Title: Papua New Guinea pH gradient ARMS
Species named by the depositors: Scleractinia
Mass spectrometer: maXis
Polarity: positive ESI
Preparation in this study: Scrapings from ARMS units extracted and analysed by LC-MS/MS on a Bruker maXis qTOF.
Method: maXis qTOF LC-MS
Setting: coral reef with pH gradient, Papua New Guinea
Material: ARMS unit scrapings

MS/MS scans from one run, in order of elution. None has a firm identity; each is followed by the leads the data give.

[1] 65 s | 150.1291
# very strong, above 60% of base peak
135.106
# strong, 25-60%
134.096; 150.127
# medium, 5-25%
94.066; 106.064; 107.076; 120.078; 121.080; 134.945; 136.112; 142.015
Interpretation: Mass differences fit C4H8 to 94.066. Best ion formula, uncertain: C10H16N+. This scan alone may not settle the call.

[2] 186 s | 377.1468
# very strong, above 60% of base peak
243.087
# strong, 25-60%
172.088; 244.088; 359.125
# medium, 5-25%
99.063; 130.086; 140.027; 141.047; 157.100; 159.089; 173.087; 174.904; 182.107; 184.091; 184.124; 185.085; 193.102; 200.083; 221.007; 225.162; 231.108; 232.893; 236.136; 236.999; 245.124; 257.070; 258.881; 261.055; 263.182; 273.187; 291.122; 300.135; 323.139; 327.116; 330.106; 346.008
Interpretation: Tentatively Riboflavin, Cc1cc2nc3c(=O)[nH]c(=O)nc-3n(CC(O)C(O)C(O)CO)c2cc1C (C17H20N4O6, [M+H]+). Likely class: Pteridines and derivatives.
Chance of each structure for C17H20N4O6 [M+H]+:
- 0.62 Riboflavin, Cc1cc2nc3c(=O)[nH]c(=O)nc-3n(CC(O)C(O)C(O)CO)c2cc1C
- 0.07 Cc1ccc2c(nc3c(=O)[nH]c(=O)nc-3n2CC(O)C(O)C(O)CO)c1C
- 0.31 not listed

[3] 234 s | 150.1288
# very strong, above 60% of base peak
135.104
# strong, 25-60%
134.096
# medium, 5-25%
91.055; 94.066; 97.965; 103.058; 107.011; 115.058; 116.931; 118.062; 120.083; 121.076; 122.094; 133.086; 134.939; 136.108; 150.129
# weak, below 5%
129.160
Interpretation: Best ion formula, uncertain: C10H16N+. This scan alone may not settle the call.

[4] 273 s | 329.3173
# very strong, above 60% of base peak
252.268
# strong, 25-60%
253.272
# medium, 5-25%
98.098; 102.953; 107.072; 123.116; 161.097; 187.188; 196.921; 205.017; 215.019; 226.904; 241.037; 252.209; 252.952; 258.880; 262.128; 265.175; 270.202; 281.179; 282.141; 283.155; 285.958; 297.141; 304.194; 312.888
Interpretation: Best ion formula, uncertain: C19H41N2O2+. This scan alone may not settle the call. Some main peaks are unassigned, so the spectrum may be mixed.

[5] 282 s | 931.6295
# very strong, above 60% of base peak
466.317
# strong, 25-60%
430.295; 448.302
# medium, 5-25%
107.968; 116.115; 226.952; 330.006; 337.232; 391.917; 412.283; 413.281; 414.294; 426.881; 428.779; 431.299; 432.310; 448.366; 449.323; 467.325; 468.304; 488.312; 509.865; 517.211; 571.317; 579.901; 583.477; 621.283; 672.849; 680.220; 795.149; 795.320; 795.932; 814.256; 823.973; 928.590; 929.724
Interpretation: Best ion formula, uncertain: C52H87N2O12+.

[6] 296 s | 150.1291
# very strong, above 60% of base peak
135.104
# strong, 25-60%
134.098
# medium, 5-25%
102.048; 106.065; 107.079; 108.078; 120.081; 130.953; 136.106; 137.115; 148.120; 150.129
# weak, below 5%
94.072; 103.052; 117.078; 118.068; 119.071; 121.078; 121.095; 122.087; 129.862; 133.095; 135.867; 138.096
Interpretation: Best ion formula, uncertain: C10H16N+. This scan alone may not settle the call.

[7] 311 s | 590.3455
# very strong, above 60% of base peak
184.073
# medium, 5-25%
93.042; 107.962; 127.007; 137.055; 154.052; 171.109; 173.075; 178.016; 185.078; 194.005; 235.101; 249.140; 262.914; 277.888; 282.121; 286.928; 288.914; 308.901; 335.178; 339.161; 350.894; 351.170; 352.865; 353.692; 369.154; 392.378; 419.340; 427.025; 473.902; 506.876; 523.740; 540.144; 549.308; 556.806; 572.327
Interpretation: Best ion formula, uncertain: C29H53NO9P+.

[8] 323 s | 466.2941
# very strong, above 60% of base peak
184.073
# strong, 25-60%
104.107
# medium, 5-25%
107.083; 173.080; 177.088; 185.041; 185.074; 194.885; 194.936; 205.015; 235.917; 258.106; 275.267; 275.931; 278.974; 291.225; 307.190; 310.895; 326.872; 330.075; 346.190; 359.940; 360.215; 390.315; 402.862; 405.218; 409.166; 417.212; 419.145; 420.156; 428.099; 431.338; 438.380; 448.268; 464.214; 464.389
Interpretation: Tentatively the lipid LPC 14:1 (C22H44NO7P, [M+H]+). Some main peaks are unassigned, so the spectrum may be mixed.

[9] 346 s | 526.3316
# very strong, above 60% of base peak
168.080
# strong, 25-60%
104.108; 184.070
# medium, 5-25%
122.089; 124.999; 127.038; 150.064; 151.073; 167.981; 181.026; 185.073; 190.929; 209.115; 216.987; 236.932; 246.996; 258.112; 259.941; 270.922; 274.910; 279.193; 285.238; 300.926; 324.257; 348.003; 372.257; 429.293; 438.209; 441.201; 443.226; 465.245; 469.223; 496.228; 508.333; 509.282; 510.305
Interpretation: Best ion formula, uncertain: C28H49NO6P+. This scan alone may not settle the call.

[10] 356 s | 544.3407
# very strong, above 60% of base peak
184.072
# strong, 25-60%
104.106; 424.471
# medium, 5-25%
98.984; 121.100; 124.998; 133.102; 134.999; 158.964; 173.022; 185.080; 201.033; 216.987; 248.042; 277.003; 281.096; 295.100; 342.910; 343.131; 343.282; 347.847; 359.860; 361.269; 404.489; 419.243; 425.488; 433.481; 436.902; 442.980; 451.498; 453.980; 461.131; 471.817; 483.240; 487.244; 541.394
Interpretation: Best ion formula, uncertain: C28H51NO7P+. Likely class: Glycerophospholipids.

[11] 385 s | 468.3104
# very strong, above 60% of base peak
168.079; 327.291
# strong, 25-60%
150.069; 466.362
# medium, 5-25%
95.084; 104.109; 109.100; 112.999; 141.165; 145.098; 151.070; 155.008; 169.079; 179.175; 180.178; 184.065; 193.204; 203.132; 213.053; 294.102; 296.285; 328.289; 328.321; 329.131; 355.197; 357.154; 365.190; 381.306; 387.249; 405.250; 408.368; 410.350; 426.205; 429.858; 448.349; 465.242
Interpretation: Mass differences fit C2H8NO4P to 327.291. Best ion formula, uncertain: C22H47NO7P+.

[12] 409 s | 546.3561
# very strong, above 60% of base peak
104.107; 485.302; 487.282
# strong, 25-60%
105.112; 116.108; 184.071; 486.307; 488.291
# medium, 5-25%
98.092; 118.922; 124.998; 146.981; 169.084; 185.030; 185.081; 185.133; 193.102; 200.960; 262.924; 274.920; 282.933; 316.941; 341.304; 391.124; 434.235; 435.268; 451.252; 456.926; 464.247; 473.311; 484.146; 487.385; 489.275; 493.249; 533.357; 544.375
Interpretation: Mass differences fit C3H9N to 487.282. Best ion formula, uncertain: C26H54NNaO7P+. This scan alone may not settle the call.

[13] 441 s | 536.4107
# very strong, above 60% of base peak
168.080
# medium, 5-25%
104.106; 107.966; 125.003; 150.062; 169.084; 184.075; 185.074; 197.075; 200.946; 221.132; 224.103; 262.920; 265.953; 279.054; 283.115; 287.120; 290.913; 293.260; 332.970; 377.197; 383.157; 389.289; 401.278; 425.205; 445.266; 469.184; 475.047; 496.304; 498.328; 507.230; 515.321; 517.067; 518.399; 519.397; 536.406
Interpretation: Mass differences fit H2O to 518.399. Best ion formula, uncertain: C28H59NO6P+.

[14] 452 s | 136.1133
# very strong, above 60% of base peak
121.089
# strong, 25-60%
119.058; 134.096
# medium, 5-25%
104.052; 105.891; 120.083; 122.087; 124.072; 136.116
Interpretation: Best ion formula, uncertain: C9H14N+. This scan alone may not settle the call.

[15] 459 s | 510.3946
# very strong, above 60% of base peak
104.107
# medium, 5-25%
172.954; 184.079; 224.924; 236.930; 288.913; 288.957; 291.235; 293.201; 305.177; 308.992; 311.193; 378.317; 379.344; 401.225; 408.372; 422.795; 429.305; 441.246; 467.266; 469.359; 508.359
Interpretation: Best ion formula, uncertain: C26H57NO6P+. This scan alone may not settle the call. Some main peaks are unassigned, so the spectrum may be mixed.

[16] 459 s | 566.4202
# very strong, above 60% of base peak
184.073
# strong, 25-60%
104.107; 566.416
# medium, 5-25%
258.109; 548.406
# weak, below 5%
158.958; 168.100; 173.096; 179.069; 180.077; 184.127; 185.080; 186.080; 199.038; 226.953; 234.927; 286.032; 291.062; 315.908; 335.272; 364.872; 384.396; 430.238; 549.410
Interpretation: Probably LPC 21:0, C29H60NO7P, as [M+H]+.
